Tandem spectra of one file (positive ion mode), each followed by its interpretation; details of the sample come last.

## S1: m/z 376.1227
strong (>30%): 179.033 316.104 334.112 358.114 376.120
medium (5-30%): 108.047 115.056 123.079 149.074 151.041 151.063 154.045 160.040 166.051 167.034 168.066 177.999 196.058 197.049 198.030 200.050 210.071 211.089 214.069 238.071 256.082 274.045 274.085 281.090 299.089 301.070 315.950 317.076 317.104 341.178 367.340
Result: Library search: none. Formula candidates: C18H20FN3O3P+ 0.46. Mass differences fit C2H2O to 334.112, C6H10O5 to 214.069, C6H12O6 to 196.058. It comes off at 0.7 min.

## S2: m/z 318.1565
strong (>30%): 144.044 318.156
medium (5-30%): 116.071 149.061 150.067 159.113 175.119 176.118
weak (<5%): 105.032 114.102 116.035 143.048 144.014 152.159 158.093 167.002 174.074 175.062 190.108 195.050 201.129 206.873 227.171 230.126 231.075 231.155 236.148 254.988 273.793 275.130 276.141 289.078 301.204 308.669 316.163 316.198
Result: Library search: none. Formula: undetermined. Low-mass fragments fit 116.071 C5H10NO2+. It comes off at 1.9 min.

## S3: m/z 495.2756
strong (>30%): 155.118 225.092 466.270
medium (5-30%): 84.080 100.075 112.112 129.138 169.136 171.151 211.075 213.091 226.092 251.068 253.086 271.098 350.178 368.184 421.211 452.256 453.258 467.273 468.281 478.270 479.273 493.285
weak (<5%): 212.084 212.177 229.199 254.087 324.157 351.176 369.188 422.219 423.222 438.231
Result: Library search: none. Formula: undetermined. Low-mass fragments fit 129.138 C7H17N2+, 112.112 C7H14N+, 84.080 C5H10N+. It comes off at 2.4 min.

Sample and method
Source: Homo sapiens
Instrument: impact
Preparation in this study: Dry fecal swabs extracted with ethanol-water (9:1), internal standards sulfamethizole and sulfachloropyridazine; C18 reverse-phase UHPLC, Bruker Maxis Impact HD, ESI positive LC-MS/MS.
Clinical group: healthy
Extract: ethanol-water (9:1)
Material: feces
Time: day 12
Method: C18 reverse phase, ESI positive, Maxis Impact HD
Study: Malawi Legume Study
Repository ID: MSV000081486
